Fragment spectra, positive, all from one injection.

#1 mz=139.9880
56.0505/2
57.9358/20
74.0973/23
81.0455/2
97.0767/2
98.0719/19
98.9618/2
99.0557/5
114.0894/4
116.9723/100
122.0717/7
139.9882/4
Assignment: Likely inorganic or metal-containing ion. This scan alone may not settle the call. Elutes at 6.4 min.

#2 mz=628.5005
65.9108/4
88.0096/4
89.0604/100 <C4H9O2+>
133.0861/48 <C6H13O3+>
177.1126/11 <C8H17O4+>
232.0110/5
232.0349/6
342.6858/4
348.0150/5
411.7725/5
415.2536/41 <C18H39O10+>
628.4946/19 <precursor>
Assignment: Tentatively CCCCCCCCCCCCCCOCCOCCOCCOCCOCCOCCOCCOCCOCCO or a related isomer (C32H66O10, [M+NH4]+). Elutes at 6.4 min.
Possible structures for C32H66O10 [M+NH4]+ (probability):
- CCCCCCCCCCCCCCOCCOCCOCCOCCOCCOCCOCCOCCOCCO: 0.64
- something else: 0.36

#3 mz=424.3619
57.0706/2
85.1013/2
87.0444/2
89.0600/100
91.9630/3
107.0701/4 <C4H11O3+>
133.0856/46
151.0966/4 <C6H15O4+>
177.1115/5
195.1224/6 <C8H19O5+>
195.1739/1
239.1479/74
407.3360/7 <C22H47O6+ (NH3 lost)>
Assignment: [M+NH4]+ of C22H46O6; probably Laureth-5, CCCCCCCCCCCCOCCOCCOCCOCCOCCO or a near isomer. Elutes at 6.4 min.
Possible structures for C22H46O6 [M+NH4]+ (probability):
- Laureth-5, CCCCCCCCCCCCOCCOCCOCCOCCOCCO: 0.49
- CCCCCCCCCCC(C)OCCOCCOCCOCCOCCO: 0.17
- CCCCCCCCCC(CC)OCCOCCOCCOCCOCCO: 0.09
- CCCCCCCC(CCCC)OCCOCCOCCOCCOCCO: 0.04
- something else: 0.21

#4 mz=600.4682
87.0445/11 <C4H7O2+>
89.0602/100 <C4H9O2+>
132.9388/6
133.0859/38 <C6H13O3+>
177.0379/5
177.1119/7 <C8H17O4+>
415.2535/34 <C18H39O10+>
600.4663/15 <precursor>
Assignment: [M+NH4]+ of C30H62O10; probably Polidocanol, CCCCCCCCCCCCOCCOCCOCCOCCOCCOCCOCCOCCOCCO or a near isomer. Elutes at 6.3 min.
Possible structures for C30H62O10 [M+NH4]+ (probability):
- Polidocanol, CCCCCCCCCCCCOCCOCCOCCOCCOCCOCCOCCOCCOCCO: 0.84
- something else: 0.16

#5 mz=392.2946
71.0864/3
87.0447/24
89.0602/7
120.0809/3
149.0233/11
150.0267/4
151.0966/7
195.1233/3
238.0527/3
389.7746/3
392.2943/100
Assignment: Low-mass fragments fit 120.0809 C8H10N+, 89.0602 C4H9O2+, 87.0447 C4H7O2+, 71.0864 C5H11+. Often a marker: 89.0602 (polyethylene glycol unit); isomers are possible. Elutes at 6.3 min.

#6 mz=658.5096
87.0445/6 <C4H7O2+>
89.0604/100 <C4H9O2+>
91.9688/3
107.0704/3
131.0704/3
133.0862/39 <C6H13O3+>
159.9475/2
177.1125/11 <C8H17O4+>
459.2802/32 <C20H43O11+>
641.4818/3
658.5107/27 <precursor>
Assignment: C33H72NO11+; most likely C33H68O11 as [M+NH4]+. No structure assigned. Elutes at 6.4 min.
Possible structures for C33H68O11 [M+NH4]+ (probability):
- C13-Alcohol-10-ethoxylate, CCCCCCCCCCCCCOCCOCCOCCOCCOCCOCCOCCOCCOCCOCCO: 0.23
- CCCCCCCCCCCC(C)OCCOCCOCCOCCOCCOCCOCCOCCOCCOCCO: 0.20
- CC(C)CCCCCCCCCCOCCOCCOCCOCCOCCOCCOCCOCCOCCOCCO: 0.05
- something else: 0.52

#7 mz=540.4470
57.0708/2
71.0865/2
87.0449/3
89.0605/100
103.0395/3
107.0707/4
133.0862/47
151.0969/1
177.1126/10
239.1490/3
327.2017/55 <C14H31O8+>
341.1805/1
523.4179/2
540.4482/12 <precursor>
Assignment: Tentatively CCCCCCCCCCCCCCOCCOCCOCCOCCOCCOCCOCCO or a related isomer (C28H58O8, [M+NH4]+). Likely class: Organooxygen compounds. Elutes at 6.4 min.
Possible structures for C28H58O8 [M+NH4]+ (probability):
- CCCCCCCCCCCCCCOCCOCCOCCOCCOCCOCCOCCO: 0.61
- something else: 0.39

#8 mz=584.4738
57.0708/2
71.0864/2
73.0655/1
87.0446/4
89.0604/100 <C4H9O2+>
107.0705/4
113.1101/1
133.0861/43 <C6H13O3+>
177.1122/11 <C8H17O4+>
283.1749/2
327.2009/2
371.2277/45 <C16H35O9+>
567.4482/3
584.4755/20 <precursor>
Assignment: Tentatively CCCCCCCCCCCCCCOCCOCCOCCOCCOCCOCCOCCOCCO or a related isomer (C30H62O9, [M+NH4]+). Likely class: Organooxygen compounds. Elutes at 6.4 min.
Possible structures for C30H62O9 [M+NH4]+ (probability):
- CCCCCCCCCCCCCCOCCOCCOCCOCCOCCOCCOCCOCCO: 0.60
- something else: 0.40

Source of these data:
Source: Solanum tuberosum
Mass spectrometer: Orbitrap
Sample: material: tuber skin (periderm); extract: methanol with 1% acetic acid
